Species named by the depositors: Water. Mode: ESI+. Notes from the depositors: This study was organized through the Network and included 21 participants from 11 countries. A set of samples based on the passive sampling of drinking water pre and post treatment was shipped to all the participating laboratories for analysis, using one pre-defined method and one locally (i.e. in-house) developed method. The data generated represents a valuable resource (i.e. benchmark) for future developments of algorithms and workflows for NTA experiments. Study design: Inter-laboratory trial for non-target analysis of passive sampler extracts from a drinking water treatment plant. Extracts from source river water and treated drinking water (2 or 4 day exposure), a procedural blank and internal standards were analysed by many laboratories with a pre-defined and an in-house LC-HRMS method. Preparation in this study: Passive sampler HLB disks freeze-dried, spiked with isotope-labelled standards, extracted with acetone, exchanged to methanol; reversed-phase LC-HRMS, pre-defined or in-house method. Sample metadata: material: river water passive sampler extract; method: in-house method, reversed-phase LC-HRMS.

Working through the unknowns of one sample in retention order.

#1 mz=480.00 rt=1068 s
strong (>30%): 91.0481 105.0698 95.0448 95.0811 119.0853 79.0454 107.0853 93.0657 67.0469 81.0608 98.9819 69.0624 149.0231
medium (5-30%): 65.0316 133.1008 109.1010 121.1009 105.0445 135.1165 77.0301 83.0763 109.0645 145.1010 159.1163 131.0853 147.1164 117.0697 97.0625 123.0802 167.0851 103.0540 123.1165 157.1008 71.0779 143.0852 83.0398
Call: Likely metal adduct ion. This scan alone may not settle the call.

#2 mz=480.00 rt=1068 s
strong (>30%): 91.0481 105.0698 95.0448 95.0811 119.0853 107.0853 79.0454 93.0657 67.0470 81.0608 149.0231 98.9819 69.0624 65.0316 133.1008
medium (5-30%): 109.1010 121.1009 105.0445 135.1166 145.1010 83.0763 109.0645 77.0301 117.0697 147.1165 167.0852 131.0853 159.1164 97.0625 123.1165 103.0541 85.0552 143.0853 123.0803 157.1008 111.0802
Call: Likely metal adduct ion. This scan alone may not settle the call.

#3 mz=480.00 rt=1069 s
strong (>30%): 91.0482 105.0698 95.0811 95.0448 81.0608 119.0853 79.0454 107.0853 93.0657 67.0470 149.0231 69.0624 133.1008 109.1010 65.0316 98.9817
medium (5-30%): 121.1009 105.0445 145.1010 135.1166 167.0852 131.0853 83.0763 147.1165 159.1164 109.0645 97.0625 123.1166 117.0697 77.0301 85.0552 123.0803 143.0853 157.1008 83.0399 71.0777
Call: Likely metal adduct ion. This scan alone may not settle the call.

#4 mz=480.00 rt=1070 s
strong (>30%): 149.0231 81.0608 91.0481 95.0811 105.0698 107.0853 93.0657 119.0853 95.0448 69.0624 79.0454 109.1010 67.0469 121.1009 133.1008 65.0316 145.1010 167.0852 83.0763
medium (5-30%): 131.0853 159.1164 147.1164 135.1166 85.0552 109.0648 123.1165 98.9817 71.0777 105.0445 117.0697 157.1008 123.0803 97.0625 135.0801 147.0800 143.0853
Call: Likely metal adduct ion. This scan alone may not settle the call.

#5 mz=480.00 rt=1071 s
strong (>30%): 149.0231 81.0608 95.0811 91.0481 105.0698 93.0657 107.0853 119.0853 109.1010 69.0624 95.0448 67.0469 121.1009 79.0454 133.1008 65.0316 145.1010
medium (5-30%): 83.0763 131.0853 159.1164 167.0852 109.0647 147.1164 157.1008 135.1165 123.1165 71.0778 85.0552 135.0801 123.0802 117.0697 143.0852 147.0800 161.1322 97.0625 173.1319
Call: Likely metal adduct ion. This scan alone may not settle the call.

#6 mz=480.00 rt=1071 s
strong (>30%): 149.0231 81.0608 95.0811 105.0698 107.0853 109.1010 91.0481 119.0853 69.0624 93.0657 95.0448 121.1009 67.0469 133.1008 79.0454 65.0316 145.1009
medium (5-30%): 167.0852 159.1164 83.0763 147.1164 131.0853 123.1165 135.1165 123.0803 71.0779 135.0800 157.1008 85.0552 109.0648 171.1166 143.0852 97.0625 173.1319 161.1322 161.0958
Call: Likely metal adduct ion. This scan alone may not settle the call.

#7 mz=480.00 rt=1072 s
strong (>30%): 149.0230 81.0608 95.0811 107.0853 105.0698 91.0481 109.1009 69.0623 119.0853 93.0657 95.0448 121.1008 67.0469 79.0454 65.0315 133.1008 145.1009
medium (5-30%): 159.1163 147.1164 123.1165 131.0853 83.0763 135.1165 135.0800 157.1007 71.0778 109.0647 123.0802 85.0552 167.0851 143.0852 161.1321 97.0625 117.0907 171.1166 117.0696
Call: Likely metal adduct ion. This scan alone may not settle the call.

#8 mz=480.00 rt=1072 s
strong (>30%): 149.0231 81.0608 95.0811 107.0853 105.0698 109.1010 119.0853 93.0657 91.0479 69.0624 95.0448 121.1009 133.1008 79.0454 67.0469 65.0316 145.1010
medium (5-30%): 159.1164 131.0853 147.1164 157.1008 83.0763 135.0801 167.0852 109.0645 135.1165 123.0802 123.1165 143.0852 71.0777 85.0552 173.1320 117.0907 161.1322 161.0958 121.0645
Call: Likely metal adduct ion. This scan alone may not settle the call.

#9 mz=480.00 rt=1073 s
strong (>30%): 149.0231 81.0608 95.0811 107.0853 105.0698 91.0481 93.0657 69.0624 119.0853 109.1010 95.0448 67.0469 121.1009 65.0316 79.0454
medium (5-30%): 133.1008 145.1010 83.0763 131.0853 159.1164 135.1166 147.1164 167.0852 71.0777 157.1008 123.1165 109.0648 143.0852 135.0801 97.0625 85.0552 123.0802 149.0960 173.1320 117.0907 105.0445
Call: Fragments with one fitting formula: 149.0231 C8H5O3+, 107.0853 C8H11+, 105.0698 C8H9+. Possible markers: 149.0231 (phthalate).

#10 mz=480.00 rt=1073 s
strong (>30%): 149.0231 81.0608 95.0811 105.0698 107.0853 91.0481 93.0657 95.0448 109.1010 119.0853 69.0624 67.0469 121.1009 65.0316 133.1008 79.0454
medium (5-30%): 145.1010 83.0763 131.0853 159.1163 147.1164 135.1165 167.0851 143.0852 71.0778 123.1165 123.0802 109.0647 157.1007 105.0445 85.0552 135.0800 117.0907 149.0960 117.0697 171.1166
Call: Fragments with one fitting formula: 149.0231 C8H5O3+, 107.0853 C8H11+, 105.0698 C8H9+. Possible markers: 149.0231 (phthalate).

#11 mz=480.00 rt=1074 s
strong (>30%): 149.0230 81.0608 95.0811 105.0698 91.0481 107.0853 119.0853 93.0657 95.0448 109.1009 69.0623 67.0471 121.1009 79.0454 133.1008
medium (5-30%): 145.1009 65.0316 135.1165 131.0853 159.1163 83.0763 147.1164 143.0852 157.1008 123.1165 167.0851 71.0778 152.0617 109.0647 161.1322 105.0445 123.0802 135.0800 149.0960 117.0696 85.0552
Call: Fragments with one fitting formula: 149.0230 C8H5O3+, 107.0853 C8H11+, 105.0698 C8H9+. Possible markers: 149.0230 (phthalate).

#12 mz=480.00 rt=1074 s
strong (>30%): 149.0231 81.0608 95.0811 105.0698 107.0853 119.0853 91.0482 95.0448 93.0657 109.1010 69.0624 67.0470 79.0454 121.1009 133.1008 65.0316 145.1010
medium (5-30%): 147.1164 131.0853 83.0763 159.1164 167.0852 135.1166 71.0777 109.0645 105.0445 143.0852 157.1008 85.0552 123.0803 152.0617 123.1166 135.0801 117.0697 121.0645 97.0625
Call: Fragments with one fitting formula: 149.0231 C8H5O3+, 107.0853 C8H11+, 105.0698 C8H9+. Possible markers: 149.0231 (phthalate).

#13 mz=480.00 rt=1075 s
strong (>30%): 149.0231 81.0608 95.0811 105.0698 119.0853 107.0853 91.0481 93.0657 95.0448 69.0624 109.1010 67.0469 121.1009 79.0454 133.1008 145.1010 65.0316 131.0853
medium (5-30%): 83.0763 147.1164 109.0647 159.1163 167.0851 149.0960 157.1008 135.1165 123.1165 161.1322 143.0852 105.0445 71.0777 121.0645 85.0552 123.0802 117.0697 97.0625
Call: Fragments with one fitting formula: 149.0231 C8H5O3+, 119.0853 C9H11+, 105.0698 C8H9+. Possible markers: 149.0231 (phthalate).

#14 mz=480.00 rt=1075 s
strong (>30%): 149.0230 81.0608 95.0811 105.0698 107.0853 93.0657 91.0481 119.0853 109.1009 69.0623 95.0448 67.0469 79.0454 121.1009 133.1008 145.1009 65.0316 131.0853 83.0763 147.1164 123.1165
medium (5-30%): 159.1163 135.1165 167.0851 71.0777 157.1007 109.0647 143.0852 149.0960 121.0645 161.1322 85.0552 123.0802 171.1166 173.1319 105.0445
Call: Fragments with one fitting formula: 149.0230 C8H5O3+, 107.0853 C8H11+, 105.0698 C8H9+. Possible markers: 149.0230 (phthalate).

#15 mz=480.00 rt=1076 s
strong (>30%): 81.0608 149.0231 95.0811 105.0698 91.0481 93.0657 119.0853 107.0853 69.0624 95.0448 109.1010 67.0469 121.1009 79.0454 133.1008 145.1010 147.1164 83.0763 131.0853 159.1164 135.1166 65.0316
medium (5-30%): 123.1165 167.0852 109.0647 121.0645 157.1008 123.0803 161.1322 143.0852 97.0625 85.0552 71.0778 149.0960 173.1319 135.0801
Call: Fragments with one fitting formula: 149.0231 C8H5O3+, 119.0853 C9H11+, 105.0698 C8H9+. Possible markers: 149.0231 (phthalate).
